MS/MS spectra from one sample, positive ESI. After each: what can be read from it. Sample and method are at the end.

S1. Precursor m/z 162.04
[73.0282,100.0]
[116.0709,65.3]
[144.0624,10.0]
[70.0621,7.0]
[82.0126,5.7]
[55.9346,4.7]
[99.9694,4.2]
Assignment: By mass alone: 73.0282 C3H5O2+. Elutes at 7.8 min.

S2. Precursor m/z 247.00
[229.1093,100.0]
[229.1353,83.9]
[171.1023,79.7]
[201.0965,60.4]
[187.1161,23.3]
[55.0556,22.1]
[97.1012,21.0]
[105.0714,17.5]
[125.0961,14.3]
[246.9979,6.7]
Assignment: Reads as inorganic or metal-containing ion. A better scan would help confirm this. (p = 0.78). Elutes at 8.1 min.

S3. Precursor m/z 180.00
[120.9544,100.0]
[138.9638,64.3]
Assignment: Reads as inorganic or metal-containing ion. A better scan would help confirm this. (p = 0.78). Elutes at 8.0 min.

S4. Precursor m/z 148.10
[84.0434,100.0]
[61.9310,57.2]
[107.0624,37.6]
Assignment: Reads as inorganic or metal-containing ion. A better scan would help confirm this. (p = 0.78). Elutes at 7.9 min.

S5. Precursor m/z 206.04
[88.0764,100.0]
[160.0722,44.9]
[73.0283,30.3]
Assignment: Reads as inorganic or metal-containing ion. A better scan would help confirm this. (p = 0.78). Elutes at 7.9 min.

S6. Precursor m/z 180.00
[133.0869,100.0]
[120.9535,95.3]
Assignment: Reads as inorganic or metal-containing ion. A better scan would help confirm this. (p = 0.78). Elutes at 8.1 min.

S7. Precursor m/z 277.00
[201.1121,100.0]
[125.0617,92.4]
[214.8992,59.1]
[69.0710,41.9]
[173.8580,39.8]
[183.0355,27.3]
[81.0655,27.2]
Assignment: Reads as inorganic or metal-containing ion. A better scan would help confirm this. (p = 0.78). Elutes at 8.1 min.

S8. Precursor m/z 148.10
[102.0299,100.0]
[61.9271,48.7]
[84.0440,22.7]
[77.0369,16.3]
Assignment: Reads as inorganic or metal-containing ion. A better scan would help confirm this. (p = 0.78). Elutes at 8.0 min.

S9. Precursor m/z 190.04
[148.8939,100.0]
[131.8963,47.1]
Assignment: Reads as inorganic or metal-containing ion. A better scan would help confirm this. (p = 0.78). Elutes at 8.0 min.

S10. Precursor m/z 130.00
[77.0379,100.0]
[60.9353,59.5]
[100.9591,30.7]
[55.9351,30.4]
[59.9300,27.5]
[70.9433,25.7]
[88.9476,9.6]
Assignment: Reads as inorganic or metal-containing ion. A better scan would help confirm this. (p = 0.78). Elutes at 7.9 min.

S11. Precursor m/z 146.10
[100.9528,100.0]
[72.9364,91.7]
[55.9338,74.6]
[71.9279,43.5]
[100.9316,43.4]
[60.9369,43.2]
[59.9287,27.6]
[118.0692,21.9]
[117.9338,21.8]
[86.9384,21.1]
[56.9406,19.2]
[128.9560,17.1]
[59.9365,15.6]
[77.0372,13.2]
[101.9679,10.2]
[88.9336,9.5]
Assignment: Reads as inorganic or metal-containing ion. (p = 0.80). Elutes at 7.8 min.

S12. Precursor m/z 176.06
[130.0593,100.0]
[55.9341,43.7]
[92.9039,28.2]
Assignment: Reads as inorganic or metal-containing ion. A better scan would help confirm this. (p = 0.78). Elutes at 7.8 min.

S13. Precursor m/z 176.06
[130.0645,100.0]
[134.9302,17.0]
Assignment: Reads as inorganic or metal-containing ion. A better scan would help confirm this. (p = 0.78). Elutes at 7.9 min.

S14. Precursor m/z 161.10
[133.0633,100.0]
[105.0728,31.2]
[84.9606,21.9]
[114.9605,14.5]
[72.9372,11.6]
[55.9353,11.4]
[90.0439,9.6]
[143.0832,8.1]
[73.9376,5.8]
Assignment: Reads as inorganic or metal-containing ion. A better scan would help confirm this. (p = 0.78). Elutes at 7.9 min.

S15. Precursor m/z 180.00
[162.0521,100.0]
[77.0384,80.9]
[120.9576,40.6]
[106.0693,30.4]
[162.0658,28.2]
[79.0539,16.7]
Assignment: Reads as inorganic or metal-containing ion. A better scan would help confirm this. (p = 0.78). Elutes at 8.0 min.

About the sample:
Organism or sample type: Mus musculus
Mass spectrometer: ABI Sciex 5600 TripleTOF
Material: serum
Genotype: Ahr heterozygous (Ahr+/-)
Treatment: none (chow diet)
Run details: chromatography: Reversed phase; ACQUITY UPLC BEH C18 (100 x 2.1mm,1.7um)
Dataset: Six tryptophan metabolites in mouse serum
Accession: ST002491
